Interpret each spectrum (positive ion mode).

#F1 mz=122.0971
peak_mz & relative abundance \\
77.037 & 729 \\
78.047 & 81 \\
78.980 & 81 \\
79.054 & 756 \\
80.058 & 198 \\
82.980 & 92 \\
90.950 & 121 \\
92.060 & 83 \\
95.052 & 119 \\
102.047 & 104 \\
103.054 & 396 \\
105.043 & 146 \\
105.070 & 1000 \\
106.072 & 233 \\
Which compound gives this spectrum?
Mass differences fit NH3 to 105.070. Small ions: 105.070 C8H9+, 79.054 C6H7+. Observed at 86 s.

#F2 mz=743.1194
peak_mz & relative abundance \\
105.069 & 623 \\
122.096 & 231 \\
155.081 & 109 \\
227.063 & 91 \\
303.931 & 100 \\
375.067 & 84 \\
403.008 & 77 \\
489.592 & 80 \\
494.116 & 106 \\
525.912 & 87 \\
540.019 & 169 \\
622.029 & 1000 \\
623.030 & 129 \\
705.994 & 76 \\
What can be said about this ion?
Small ions: 122.096 C8H12N+, 105.069 C8H9+. Observed at 87 s.

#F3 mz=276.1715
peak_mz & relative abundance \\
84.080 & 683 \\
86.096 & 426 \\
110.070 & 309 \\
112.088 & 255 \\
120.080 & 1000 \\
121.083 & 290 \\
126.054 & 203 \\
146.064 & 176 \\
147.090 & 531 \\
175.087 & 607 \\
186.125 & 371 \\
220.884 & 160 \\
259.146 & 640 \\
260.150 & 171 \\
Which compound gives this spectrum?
Best ion formula, uncertain: C15H22N3O2+. Observed at 88 s.

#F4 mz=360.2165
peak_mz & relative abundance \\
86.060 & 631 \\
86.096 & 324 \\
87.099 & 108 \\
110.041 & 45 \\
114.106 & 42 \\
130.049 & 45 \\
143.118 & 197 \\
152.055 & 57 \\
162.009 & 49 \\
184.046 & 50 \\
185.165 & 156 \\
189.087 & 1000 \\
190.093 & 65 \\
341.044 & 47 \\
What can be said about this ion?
Best ion formula, uncertain: C21H30NO4+. This scan alone may not settle the call. Some main peaks are unassigned, so the spectrum may be mixed. Observed at 96 s.

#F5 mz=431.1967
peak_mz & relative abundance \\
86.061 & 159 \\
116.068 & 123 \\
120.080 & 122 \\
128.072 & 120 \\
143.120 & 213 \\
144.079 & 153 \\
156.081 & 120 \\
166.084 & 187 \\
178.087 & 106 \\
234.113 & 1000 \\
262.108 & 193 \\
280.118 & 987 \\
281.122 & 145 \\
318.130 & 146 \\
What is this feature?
Small ions: 156.081 C11H10N+, 120.080 C8H10N+, 86.061 C4H8NO+. Observed at 100 s.

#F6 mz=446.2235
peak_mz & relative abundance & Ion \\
84.044 & 161 & C4H6NO+ \\
86.059 & 774 & C4H8NO+ \\
86.098 & 540 &  \\
87.063 & 153 &  \\
110.073 & 125 &  \\
112.087 & 195 & C5H10N3+ \\
130.064 & 161 &  \\
143.081 & 201 & C6H11N2O2+ \\
143.117 & 398 & C7H15N2O+ \\
163.070 & 193 & C5H11N2O4+ \\
171.076 & 379 & C7H11N2O3+ \\
214.106 & 123 & C8H14N4O3+• \\
258.106 & 195 &  \\
276.118 & 1000 & C10H18N3O6+ \\
Identity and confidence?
C18H32N5O8+; most likely C18H31N5O8 as [M+H]+. No structure assigned. This scan alone may not settle the call. Observed at 103 s.

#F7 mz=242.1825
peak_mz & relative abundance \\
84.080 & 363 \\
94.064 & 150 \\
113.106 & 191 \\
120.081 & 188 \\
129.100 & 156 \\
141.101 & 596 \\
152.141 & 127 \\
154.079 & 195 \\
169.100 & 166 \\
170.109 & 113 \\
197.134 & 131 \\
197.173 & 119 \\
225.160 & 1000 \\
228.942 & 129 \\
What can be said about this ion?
No annotation. Observed at 113 s.

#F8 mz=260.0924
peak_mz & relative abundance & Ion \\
86.098 & 137 &  \\
92.054 & 111 &  \\
103.052 & 156 &  \\
120.079 & 172 &  \\
121.065 & 1000 & C8H9O+ \\
143.118 & 198 &  \\
154.930 & 82 &  \\
154.964 & 95 &  \\
165.053 & 84 &  \\
166.045 & 95 &  \\
184.071 & 93 &  \\
185.100 & 84 &  \\
186.098 & 111 &  \\
190.104 & 95 &  \\
What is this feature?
Best ion formula, uncertain: C14H14NO4+. Observed at 113 s.

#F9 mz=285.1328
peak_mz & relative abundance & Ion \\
107.061 & 122 &  \\
110.072 & 1000 & C5H8N3+ \\
116.009 & 124 &  \\
120.080 & 195 & C8H10N+ \\
121.036 & 120 &  \\
121.064 & 128 & C8H9O+ \\
130.064 & 168 & C9H8N+ \\
162.099 & 176 &  \\
173.095 & 126 & C12H13O+ \\
201.101 & 126 &  \\
224.119 & 138 & C14H14N3+ (CH3NO2 lost) \\
239.165 & 130 &  \\
257.133 & 159 &  \\
285.133 & 220 & C15H17N4O2+ precursor \\
Best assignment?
C15H17N4O2+; most likely C15H16N4O2 as [M+H]+. No structure assigned. This scan alone may not settle the call. Observed at 114 s.
Ranked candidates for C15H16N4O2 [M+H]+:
  CYCLO(-HIS-PHE), O=C1NC(Cc2cnc[nH]2)C(=O)NC1Cc1ccccc1 (29%)
  not listed (71%)

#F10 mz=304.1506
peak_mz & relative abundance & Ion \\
86.097 & 1000 & C5H12N+ \\
99.054 & 132 & C4H7N2O+ \\
132.103 & 384 &  \\
143.117 & 316 & C7H15N2O+ \\
145.061 & 382 & C5H9N2O3+ \\
159.095 & 140 &  \\
173.059 & 138 & C11H9O2+ \\
184.006 & 123 &  \\
184.050 & 125 &  \\
205.051 & 140 &  \\
214.999 & 123 &  \\
245.127 & 159 &  \\
257.153 & 121 &  \\
259.047 & 134 &  \\
What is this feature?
Best ion formula, uncertain: C12H22N3O6+. Observed at 116 s.
Ranked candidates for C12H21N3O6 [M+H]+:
  Gly-Asp-Leu, CC(C)CC(NC(=O)C(CC(=O)O)NC(=O)CN)C(=O)O (15%)
  Asp-Gly-Leu, CC(C)CC(NC(=O)CNC(=O)C(N)CC(=O)O)C(=O)O (11%)
  Asp-Gly-Ile, CCC(C)C(NC(=O)CNC(=O)C(N)CC(=O)O)C(=O)O (8%)
  not listed (66%)

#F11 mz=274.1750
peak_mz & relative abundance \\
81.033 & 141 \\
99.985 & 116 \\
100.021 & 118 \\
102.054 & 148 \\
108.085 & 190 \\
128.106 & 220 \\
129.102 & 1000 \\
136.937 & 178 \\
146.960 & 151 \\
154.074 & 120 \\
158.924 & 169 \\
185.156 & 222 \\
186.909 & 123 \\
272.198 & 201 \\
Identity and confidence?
Best ion formula, uncertain: C12H24N3O4+. This scan alone may not settle the call. Some main peaks are unassigned, so the spectrum may be mixed. Observed at 117 s.

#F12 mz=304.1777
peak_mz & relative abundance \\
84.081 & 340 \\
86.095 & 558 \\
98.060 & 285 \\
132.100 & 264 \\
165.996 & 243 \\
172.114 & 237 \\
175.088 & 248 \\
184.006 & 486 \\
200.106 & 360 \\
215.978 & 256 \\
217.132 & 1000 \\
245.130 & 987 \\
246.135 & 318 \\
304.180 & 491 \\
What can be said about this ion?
Best ion formula, uncertain: C15H22N5O2+. Observed at 120 s.

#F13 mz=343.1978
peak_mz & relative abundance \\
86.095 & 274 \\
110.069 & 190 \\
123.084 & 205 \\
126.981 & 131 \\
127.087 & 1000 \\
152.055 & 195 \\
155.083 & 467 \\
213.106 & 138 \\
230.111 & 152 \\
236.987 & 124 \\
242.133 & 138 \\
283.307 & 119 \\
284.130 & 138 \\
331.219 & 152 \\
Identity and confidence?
Best ion formula, uncertain: C15H27N4O5+. Some main peaks are unassigned, so the spectrum may be mixed. Observed at 122 s.

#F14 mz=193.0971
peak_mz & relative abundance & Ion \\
80.945 & 138 &  \\
90.903 & 63 &  \\
92.901 & 74 &  \\
104.051 & 68 &  \\
107.050 & 347 & C7H7O+ (C3H6N2O lost) \\
108.052 & 146 &  \\
123.963 & 56 &  \\
135.044 & 1000 & C8H7O2+ (C2H6N2 lost) \\
147.044 & 66 & C9H7O2+ (CH6N2 lost) \\
148.074 & 66 &  \\
154.942 & 68 &  \\
170.914 & 193 &  \\
172.944 & 63 &  \\
186.937 & 40 &  \\
Best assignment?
C10H13N2O2+; most likely C10H12N2O2 as [M+H]+. No structure assigned. Observed at 126 s.

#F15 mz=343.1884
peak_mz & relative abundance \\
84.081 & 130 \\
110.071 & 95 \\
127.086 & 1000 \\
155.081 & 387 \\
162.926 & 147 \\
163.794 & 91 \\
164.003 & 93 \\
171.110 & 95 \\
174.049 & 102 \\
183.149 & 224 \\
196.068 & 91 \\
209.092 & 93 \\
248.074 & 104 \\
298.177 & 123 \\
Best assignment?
Small ions: 110.071 C5H8N3+, 84.081 C5H10N+. Observed at 126 s.

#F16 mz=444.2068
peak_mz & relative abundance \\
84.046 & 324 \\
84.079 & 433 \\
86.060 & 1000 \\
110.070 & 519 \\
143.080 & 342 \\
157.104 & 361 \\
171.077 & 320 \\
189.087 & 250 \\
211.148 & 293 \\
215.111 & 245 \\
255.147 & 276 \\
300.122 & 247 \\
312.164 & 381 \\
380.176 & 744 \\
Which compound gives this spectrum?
Mass differences fit C5H8O4 to 312.164. Small ions: 86.060 C4H8NO+. Observed at 134 s.

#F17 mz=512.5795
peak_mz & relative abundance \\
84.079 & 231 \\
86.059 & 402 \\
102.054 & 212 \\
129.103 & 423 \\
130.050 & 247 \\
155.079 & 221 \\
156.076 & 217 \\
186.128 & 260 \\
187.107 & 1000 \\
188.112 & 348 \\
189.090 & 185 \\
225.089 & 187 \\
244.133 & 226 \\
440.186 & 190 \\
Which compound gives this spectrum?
Small ions: 156.076 C6H10N3O2+, 130.050 C5H8NO3+, 129.103 C6H13N2O+, 102.054 C4H8NO2+. Observed at 134 s.

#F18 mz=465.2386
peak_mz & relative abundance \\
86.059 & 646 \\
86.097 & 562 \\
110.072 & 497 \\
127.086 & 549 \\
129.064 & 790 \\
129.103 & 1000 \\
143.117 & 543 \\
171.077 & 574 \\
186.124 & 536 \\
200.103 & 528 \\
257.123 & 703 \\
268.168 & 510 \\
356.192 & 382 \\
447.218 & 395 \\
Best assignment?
Small ions: 129.103 C6H13N2O+, 86.097 C5H12N+. Observed at 134 s.

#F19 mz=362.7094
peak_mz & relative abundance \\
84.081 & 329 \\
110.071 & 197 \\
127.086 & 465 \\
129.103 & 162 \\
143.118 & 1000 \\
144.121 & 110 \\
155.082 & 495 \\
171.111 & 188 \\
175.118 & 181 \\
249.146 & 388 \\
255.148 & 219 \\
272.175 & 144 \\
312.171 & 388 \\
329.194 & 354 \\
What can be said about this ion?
Small ions: 143.118 C7H15N2O+, 129.103 C6H13N2O+, 84.081 C5H10N+. Observed at 134 s.

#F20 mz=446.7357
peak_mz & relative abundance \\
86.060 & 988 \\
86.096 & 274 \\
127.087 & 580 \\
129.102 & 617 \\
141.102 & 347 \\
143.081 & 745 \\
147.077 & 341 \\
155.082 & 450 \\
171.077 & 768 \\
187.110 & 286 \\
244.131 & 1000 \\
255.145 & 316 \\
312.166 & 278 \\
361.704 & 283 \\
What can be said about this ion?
Small ions: 143.081 C6H11N2O2+, 86.096 C5H12N+, 86.060 C4H8NO+. Observed at 136 s.

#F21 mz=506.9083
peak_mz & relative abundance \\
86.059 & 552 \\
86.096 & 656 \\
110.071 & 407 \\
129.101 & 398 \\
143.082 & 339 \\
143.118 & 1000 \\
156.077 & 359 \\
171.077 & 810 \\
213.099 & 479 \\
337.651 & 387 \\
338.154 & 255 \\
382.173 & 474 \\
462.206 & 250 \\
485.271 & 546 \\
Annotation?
Small ions: 156.077 C6H10N3O2+, 110.071 C5H8N3+, 86.096 C5H12N+, 86.059 C4H8NO+. Observed at 138 s.

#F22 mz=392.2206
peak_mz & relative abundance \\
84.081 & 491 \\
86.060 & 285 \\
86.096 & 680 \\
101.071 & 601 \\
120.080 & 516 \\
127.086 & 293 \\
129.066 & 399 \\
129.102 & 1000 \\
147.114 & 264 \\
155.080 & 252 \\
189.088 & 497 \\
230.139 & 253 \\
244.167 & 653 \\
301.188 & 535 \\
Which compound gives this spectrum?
Small ions: 129.102 C6H13N2O+, 101.071 C4H9N2O+, 86.096 C5H12N+, 86.060 C4H8NO+, 84.081 C5H10N+. Observed at 138 s.

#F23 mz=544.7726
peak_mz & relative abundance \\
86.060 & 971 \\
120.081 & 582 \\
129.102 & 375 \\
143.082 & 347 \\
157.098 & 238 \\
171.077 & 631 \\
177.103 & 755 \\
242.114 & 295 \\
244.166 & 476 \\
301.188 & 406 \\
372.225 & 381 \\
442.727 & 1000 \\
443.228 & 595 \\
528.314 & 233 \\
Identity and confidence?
Small ions: 120.081 C8H10N+, 86.060 C4H8NO+. Observed at 141 s.

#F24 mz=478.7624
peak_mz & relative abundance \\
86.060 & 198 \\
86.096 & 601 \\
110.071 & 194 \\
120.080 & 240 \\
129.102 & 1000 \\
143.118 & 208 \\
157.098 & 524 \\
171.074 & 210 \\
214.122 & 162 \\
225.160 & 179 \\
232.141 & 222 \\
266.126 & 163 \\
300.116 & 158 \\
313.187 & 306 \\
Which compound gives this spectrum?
Small ions: 143.118 C7H15N2O+, 110.071 C5H8N3+, 86.096 C5H12N+, 86.060 C4H8NO+. Observed at 142 s.

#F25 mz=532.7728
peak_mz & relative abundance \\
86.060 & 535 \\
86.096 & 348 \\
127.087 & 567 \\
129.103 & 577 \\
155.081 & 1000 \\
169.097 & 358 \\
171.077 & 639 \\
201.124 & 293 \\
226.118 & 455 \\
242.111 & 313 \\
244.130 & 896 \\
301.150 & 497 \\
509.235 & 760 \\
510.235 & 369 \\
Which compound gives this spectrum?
Small ions: 129.103 C6H13N2O+, 127.087 C6H11N2O+, 86.096 C5H12N+, 86.060 C4H8NO+. Observed at 142 s.

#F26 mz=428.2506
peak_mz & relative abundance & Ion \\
84.081 & 122 & C5H10N+ \\
86.060 & 203 & C4H8NO+ \\
86.096 & 329 & C5H12N+ \\
110.070 & 136 &  \\
116.071 & 835 & C5H10NO2+ \\
120.080 & 138 & C8H10N+ \\
127.087 & 129 & C6H11N2O+ \\
129.102 & 853 & C6H13N2O+ \\
155.083 & 105 &  \\
157.097 & 380 & C7H13N2O2+ \\
173.092 & 1000 & C7H13N2O3+ \\
174.096 & 136 &  \\
203.103 & 278 & C8H15N2O4+ \\
217.118 & 75 & C9H17N2O4+ \\
What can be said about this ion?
C19H34N5O6+; most likely C19H33N5O6 as [M+H]+. No structure assigned. Observed at 142 s.
Ranked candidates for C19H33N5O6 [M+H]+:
  CC(C)C(NC(=O)CN)C(=O)NC(C(=O)NCC(=O)N1CCCC1C(=O)O)C(C)C (in silico) (10%)
  not listed (90%)

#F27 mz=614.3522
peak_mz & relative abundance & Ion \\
86.060 & 214 & C4H8NO+ \\
86.096 & 178 & C5H12N+ \\
129.102 & 250 & C6H13N2O+ \\
157.098 & 288 &  \\
171.076 & 135 & C7H11N2O3+ \\
189.088 & 1000 &  \\
197.165 & 158 & C11H21N2O+ \\
225.160 & 164 & C12H21N2O2+ \\
228.135 & 132 &  \\
285.191 & 124 &  \\
313.189 & 374 &  \\
324.228 & 119 & C17H30N3O3+ \\
327.204 & 189 & C15H27N4O4+ \\
398.278 & 234 &  \\
Which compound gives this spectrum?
C27H48N7O9+; most likely C27H47N7O9 as [M+H]+. No structure assigned. Observed at 149 s.

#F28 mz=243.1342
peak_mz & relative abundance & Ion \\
82.064 & 66 &  \\
84.044 & 928 & C4H6NO+ \\
86.096 & 1000 & C5H12N+ \\
87.100 & 69 &  \\
103.052 & 54 &  \\
107.048 & 112 &  \\
123.085 & 69 &  \\
130.092 & 50 &  \\
132.102 & 243 & C6H14NO2+ \\
144.101 & 100 & C7H14NO2+ (C4H5NO2 lost) \\
152.056 & 54 &  \\
154.984 & 54 &  \\
197.128 & 294 & C10H17N2O2+ (CH2O2 lost) \\
223.076 & 51 &  \\
What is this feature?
C11H19N2O4+; most likely C11H18N2O4 as [M+H]+. No structure assigned. Class: Carboxylic acids and derivatives. This scan alone may not settle the call. Observed at 150 s.
Ranked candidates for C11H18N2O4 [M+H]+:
  Pyroglutamylleucine, CC(C)CC(NC(=O)C1CCC(=O)N1)C(=O)O (13%)
  not listed (87%)

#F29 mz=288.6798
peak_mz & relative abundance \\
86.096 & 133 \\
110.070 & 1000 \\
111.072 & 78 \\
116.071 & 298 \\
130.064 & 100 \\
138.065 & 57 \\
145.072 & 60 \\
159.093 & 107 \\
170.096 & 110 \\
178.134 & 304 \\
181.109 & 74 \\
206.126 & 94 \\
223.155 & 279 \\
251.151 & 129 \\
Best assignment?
Small ions: 86.096 C5H12N+. Observed at 151 s.

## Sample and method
Source: Clostridium aldenense
Acquired on: maXis
Sample metadata: method: polar C18 reverse phase, positive ESI, maXis Q-ToF; medium: fecal culture medium with bile salts; strain: Clostridium aldenense WAL_18727; extract: methanol; time: 72 h anaerobic incubation; material: bacterial culture
Study: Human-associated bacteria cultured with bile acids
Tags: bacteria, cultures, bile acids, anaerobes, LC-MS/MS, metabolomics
